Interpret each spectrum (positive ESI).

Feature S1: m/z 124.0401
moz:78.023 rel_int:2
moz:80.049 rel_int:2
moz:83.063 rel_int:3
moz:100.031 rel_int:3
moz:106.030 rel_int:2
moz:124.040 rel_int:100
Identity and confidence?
Best ion formula, uncertain: C6H6NO2+. Elutes at 10.4 min.

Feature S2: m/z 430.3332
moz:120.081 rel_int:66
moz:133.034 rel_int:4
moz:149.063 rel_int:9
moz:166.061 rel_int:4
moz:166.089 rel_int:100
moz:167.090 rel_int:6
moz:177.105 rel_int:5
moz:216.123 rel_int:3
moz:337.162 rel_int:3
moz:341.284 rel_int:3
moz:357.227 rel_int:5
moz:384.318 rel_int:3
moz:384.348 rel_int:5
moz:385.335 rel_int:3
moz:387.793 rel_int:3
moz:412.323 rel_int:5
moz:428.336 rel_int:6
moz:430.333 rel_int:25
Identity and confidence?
Ion formula C27H44NO3+; adduct and structure open. This scan alone may not settle the call. Elutes at 10.4 min.
Fragment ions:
  m/z 120.081 C8H10N+
  m/z 166.089 C9H12NO2+
  m/z 412.323 C27H42NO2+
  m/z 430.333 C27H44NO3+ precursor

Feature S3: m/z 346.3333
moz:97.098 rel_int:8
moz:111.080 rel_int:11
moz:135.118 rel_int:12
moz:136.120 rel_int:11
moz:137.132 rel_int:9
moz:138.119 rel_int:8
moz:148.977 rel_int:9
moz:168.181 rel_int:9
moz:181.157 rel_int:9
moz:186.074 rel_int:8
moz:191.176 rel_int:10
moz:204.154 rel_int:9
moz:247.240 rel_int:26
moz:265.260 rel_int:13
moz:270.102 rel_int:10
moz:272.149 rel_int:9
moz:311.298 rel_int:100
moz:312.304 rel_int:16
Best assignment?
Best ion formula, uncertain: C20H44NO3+. Elutes at 10.4 min.
Fragment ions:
  m/z 111.080 C7H11O+
  m/z 135.118 C10H15+
  m/z 137.132 C10H17+
  m/z 311.298 C20H39O2+
Possible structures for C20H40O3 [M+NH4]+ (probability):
  0.15 3-hydroxyeicosanoate, CCCCCCCCCCCCCCCCCC(O)CC(=O)O
  0.11 2-hydroxybutyl hexadecanoate, CCCCCCCCCCCCCCCC(=O)OCC(O)CC
  0.06 ethyl 3-hydroxyoctadecanoate, CCCCCCCCCCCCCCCC(O)CC(=O)OCC
  0.06 ethyl 12-hydroxyoctadecanoate, CCCCCCC(O)CCCCCCCCCCC(=O)OCC
  0.62 something else

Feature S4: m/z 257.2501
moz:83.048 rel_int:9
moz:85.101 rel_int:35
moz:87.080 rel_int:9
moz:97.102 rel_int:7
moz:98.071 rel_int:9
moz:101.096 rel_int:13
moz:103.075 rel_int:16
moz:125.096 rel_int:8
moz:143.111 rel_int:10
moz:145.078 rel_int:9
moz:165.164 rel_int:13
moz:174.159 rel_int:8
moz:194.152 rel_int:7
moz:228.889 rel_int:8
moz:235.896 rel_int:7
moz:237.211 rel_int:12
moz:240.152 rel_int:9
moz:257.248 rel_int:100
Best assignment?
Best ion formula, uncertain: C16H33O2+. Elutes at 10.3 min.

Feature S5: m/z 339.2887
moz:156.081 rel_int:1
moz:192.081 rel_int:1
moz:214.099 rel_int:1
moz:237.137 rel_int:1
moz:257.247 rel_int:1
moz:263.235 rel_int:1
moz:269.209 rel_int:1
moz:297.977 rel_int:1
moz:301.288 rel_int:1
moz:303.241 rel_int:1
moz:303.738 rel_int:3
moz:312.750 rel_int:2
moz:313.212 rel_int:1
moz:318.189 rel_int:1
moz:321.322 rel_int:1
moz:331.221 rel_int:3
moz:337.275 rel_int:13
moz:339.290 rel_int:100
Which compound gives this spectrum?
Best ion formula, uncertain: C21H39O3+. This scan alone may not settle the call. Elutes at 10.3 min.

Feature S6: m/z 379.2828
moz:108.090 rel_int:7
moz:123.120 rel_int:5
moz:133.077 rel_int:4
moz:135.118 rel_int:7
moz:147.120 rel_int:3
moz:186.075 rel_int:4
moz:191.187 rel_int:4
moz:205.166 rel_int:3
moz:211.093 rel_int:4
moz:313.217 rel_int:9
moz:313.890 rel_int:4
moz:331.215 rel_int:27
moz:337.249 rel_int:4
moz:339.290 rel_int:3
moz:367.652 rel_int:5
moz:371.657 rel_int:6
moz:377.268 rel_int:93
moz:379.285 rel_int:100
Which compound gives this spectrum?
Small ions: 123.120 C9H15+. Tentative formulas, best first: C18H39N2O6+ (55% of fragment height). Elutes at 10.3 min.

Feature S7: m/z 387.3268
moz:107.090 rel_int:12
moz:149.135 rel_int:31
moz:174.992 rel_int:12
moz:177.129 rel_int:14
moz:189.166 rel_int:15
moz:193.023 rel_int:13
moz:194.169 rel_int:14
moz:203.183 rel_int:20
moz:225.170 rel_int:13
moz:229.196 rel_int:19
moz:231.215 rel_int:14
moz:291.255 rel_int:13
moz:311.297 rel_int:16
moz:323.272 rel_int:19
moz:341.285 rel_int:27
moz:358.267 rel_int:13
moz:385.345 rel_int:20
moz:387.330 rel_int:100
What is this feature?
Best ion formula, uncertain: C26H43O2+. This scan alone may not settle the call. Elutes at 10.3 min.
Fragment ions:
  m/z 149.135 C11H17+
  m/z 177.129 C12H17O+
  m/z 189.166 C14H21+
  m/z 203.183 C15H23+
  m/z 229.196 C17H25+
  m/z 231.215 C17H27+
  m/z 311.297 C20H39O2+
  m/z 323.272 C24H35+
  m/z 341.285 C24H37O+
  m/z 387.330 C26H43O2+ precursor
Possible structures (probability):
  0.26 CCOC(=O)CCC(C)C1CCC2C3CCC4CC(O)CCC4(C)C3CCC12C as [M+H-H2O]+
  0.06 COC(=O)CCC(C)C1CCC2C3CCC4CC(C)CCC4(C)C3=CCC12C as [M+H]+
  0.05 Dihomolithocholic acid, CC(CCCCC(=O)O)C1CCC2C3CCC4CC(O)CCC4(C)C3CCC12C as [M+H-H2O]+
  0.03 CCOC(=O)C=CC(C)C1CCC2C3CCC4CCCCC4(C)C3CCC12C as [M+H]+
  0.60 something else

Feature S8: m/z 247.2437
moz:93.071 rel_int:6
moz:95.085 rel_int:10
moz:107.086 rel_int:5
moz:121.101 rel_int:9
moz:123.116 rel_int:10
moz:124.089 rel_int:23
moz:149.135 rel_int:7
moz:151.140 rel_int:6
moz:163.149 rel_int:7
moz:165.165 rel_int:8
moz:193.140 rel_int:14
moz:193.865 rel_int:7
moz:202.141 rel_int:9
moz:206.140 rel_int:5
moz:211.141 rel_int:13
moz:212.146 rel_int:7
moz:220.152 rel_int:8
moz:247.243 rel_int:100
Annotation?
Best ion formula, uncertain: C18H31+. Elutes at 10.4 min.

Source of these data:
Organism: Mus musculus
MS platform: maXis
Preparation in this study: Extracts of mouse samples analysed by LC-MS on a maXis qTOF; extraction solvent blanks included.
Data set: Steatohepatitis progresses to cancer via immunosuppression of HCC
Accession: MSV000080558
